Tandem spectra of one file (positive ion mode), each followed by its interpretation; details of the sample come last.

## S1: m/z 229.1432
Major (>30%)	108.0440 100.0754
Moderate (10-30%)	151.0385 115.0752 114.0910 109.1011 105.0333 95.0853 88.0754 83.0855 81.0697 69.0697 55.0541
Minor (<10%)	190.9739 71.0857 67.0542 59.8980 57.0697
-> Tentative composition C12H21O4+. This ion alone may not settle the call. Much of the strong signal is not assigned to this ion. Observed at 12.9 min.

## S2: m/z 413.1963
Major (>30%)	120.0883 119.0850 [C9H11+]
Moderate (10-30%)	102.1270
Minor (<10%)	133.0643 [C9H9O+]
-> Tentative composition C24H29O6+. This ion alone may not settle the call. (p = 0.86). Observed at 12.9 min.

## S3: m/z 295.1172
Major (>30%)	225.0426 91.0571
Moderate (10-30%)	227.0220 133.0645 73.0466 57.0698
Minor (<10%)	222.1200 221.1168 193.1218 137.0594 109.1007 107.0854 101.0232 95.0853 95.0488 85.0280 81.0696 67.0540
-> Reads as siloxane background ion. (p = 0.95). Observed at 13.0 min.

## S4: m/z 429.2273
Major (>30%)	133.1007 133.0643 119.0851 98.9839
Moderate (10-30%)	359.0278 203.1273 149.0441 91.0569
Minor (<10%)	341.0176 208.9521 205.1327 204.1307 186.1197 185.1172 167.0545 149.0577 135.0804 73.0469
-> Low-mass fragments fit 149.0441 C5H9O5+, 133.1007 C10H13+, 119.0851 C9H11+. Formula: undetermined. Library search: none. Observed at 13.0 min.

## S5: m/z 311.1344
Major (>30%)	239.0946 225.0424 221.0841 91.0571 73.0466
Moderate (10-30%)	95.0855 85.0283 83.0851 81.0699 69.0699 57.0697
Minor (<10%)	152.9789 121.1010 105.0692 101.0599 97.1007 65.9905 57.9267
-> Reads as siloxane background ion. (p = 0.95). Observed at 13.0 min.

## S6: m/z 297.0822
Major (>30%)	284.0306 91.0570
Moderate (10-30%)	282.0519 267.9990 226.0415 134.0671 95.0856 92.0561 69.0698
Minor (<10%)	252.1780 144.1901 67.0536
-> Low-mass fragments fit 95.0856 C7H11+, 69.0698 C5H9+, 67.0536 C5H7+. Formula: undetermined. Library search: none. Observed at 13.0 min.

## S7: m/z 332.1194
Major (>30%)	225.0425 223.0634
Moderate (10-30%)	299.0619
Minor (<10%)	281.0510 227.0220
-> Reads as siloxane background ion. (p = 0.95). Observed at 13.0 min.

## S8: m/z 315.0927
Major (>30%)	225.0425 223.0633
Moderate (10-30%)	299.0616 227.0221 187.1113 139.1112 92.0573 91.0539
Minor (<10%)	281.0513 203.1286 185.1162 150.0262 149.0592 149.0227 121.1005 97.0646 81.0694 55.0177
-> Reads as siloxane background ion. A better scan would help confirm this. (p = 0.93). Observed at 13.0 min.

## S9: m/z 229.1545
Major (>30%)	100.0753 [C5H10NO+ (loss of C6H11NO2)]
Moderate (10-30%)	114.0910 [C6H12NO+ (loss of C5H9NO2)] 108.0438 [C6H6NO+ (loss of C5H15NO2)] 95.0851 [C7H11+ (loss of C4H10N2O3)] 69.0696 [C5H9+ (loss of C6H12N2O3)] 67.0540 [C5H7+ (loss of C6H14N2O3)] 55.0540 [C4H7+ (loss of C7H14N2O3)]
Minor (<10%)	229.1538 [C11H21N2O3+ (precursor)] 209.9884 151.0382 115.0753 [C6H11O2+ (loss of C5H10N2O)] 109.1008 [C8H13+ (loss of C3H8N2O3)] 105.0334 [C7H5O+ (loss of C4H16N2O2)] 101.0594 [C5H9O2+ (loss of C6H12N2O)] 88.0755 [C4H10NO+ (loss of C7H11NO2)] 83.0852 [C6H11+ (loss of C5H10N2O3)] 81.0697 [C6H9+ (loss of C5H12N2O3)] 57.0697 [C4H9+ (loss of C7H12N2O3)]
-> Tentative composition C11H21N2O3+. (p = 0.81). Observed at 13.0 min.

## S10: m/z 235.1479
Major (>30%)	179.1063 91.0539 [C7H7+ (loss of C11H12)] 57.0697 [C4H9+ (loss of C14H10)]
Moderate (10-30%)	105.0695 [C8H9+ (loss of C10H10)]
Minor (<10%)	157.1007 [C12H13+ (loss of C6H6)] 123.0440 109.1008 [C8H13+ (loss of C10H6)] 101.0596 95.0851 [C7H11+ (loss of C11H8)] 81.0697 [C6H9+ (loss of C12H10)]
-> Tentative composition C18H19+. (p = 0.80). Observed at 13.1 min.

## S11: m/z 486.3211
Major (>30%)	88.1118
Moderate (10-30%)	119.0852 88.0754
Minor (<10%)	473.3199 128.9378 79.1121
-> Tentative formulas, best first: C29H44NO5+ 0.62. Assuming C29H44NO5+: main product ions: 119.0852 C9H11+, 88.1118 C5H14N+, 88.0754 C4H10NO+. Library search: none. Observed at 13.1 min.

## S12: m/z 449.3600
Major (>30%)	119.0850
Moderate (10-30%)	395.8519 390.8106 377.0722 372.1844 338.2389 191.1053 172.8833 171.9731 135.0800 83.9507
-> Composition C26H50NaO4+; not identified further. This ion alone may not settle the call. Observed at 13.1 min.

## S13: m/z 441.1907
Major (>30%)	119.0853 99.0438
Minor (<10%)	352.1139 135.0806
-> Low-mass fragments fit 119.0853 C9H11+, 99.0438 C5H7O2+. Formula: undetermined. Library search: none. Observed at 13.1 min.

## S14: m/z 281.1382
Major (>30%)	266.9989 265.0190 135.0799 [C9H11O+ (loss of C6H10O4)] 133.0643 [C9H9O+ (loss of C6H12O4)] 107.0850 [C8H11+ (loss of C7H10O5)] 91.0569 73.0465 69.0332 [C4H5O+]
Moderate (10-30%)	119.0851 [C9H11+ (loss of C6H10O5)] 109.1008 [C8H13+ (loss of C7H8O5)] 97.1010 [C7H13+ (loss of C8H8O5)] 95.0855 [C7H11+ (loss of C8H10O5)] 85.0281 [C4H5O2+ (loss of C11H16O3)] 83.0485 [C5H7O+ (loss of C10H14O4)] 69.0697 [C5H9+] 61.0282 [C2H5O2+] 57.0697 [C4H9+] 57.0334 [C3H5O+]
-> C15H21O5+; most likely C15H20O5 as [M+H]+. No structure assigned. (p = 0.89). Observed at 13.1 min.

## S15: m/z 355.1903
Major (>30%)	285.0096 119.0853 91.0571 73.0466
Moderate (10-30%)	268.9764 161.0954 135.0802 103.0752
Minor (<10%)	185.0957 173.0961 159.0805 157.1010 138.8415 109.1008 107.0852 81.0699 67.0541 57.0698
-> Reads as siloxane background ion. (p = 0.95). Observed at 13.1 min.

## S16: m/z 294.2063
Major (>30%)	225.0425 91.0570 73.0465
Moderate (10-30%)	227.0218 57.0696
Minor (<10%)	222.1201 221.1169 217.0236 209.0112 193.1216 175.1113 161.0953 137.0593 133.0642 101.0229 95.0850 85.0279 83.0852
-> Tentative composition C17H28NO3+. Much of the strong signal is not assigned to this ion. Observed at 13.1 min.

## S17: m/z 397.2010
Major (>30%)	119.0849 [C9H11+]
Moderate (10-30%)	181.5804 133.0641 [C9H9O+]
-> Tentative composition C24H29O5+. (p = 0.59). Observed at 13.1 min.

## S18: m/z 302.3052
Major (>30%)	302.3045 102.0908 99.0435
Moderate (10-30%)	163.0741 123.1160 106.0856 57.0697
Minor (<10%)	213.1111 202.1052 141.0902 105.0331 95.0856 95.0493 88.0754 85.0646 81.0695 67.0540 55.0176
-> Composition C18H40NO2+; not identified further. Observed at 13.1 min.

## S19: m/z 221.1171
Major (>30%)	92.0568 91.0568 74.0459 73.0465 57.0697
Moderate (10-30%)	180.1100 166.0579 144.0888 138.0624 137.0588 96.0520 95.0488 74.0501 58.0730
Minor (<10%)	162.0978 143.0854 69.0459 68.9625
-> C13H17O3+; most likely C13H16O3 as [M+H]+. No structure assigned. Much of the strong signal is not assigned to this ion. Observed at 13.2 min.

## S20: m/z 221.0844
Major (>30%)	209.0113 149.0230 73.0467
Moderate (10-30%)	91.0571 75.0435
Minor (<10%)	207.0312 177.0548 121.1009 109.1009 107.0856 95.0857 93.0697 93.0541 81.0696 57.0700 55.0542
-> Low-mass fragments fit 109.1009 C8H13+, 107.0856 C8H11+, 93.0697 C7H9+, 81.0696 C6H9+, 75.0435 C3H7O2+, 57.0700 C4H9+. Formula: undetermined. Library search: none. Observed at 13.2 min.

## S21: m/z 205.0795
Major (>30%)	164.0397 [C8H8N2S+•] 149.0228
Moderate (10-30%)	149.1320 123.0550 107.0849 [C8H11+ (loss of C3H2N2S)] 93.0695 [C7H9+ (loss of C4H4N2S)] 87.0438 57.0699 [C4H9+ (loss of C7H4N2S)] 55.0541 [C4H7+ (loss of C7H6N2S)]
Minor (<10%)	205.0796 [C11H13N2S+ (precursor)] 135.1159 135.0793 121.1009 109.1009 105.0694 [C8H9+ (loss of C3H4N2S)] 95.0852 [C7H11+ (loss of C4H2N2S)] 81.0697 [C6H9+ (loss of C5H4N2S)] 43.0178
-> Tentative composition C11H13N2S+. (p = 0.76). Observed at 13.2 min.

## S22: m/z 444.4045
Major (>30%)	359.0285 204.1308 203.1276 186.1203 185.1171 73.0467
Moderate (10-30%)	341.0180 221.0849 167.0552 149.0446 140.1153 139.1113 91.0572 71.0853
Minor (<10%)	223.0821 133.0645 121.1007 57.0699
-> C26H54NO4+; most likely C26H50O4 as [M+NH4]+. No structure assigned. Much of the strong signal is not assigned to this ion. Observed at 13.2 min.

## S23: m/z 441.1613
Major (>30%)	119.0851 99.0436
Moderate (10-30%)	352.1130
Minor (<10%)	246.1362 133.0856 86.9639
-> Tentative formulas, best first: C18H25N4O9+ 0.58. If right, neutral C18H24N4O9, [M+H]+. Assuming C18H25N4O9+: assigned ions: 352.1130 C15H18N3O7+, 133.0856 C6H13O3+, 119.0851 C9H11+, 99.0436 C5H7O2+. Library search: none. Observed at 13.2 min.

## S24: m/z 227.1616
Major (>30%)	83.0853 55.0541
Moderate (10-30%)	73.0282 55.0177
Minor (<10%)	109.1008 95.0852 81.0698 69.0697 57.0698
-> Low-mass fragments fit 57.0698 C4H9+. Tentative formulas, best first: C11H24NaO3+ 0.22. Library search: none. Observed at 13.3 min.

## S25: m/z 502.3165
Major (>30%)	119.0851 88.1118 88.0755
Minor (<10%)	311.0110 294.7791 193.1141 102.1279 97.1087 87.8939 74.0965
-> Low-mass fragments fit 119.0851 C9H11+, 102.1279 C6H16N+, 88.1118 C5H14N+, 88.0755 C4H10NO+, 74.0965 C4H12N+. Tentative formulas, best first: C29H44NO6+ 0.82. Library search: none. Observed at 13.3 min.

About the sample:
Sample origin: Homo sapiens
Acquired on: Orbitrap Eclipse
Run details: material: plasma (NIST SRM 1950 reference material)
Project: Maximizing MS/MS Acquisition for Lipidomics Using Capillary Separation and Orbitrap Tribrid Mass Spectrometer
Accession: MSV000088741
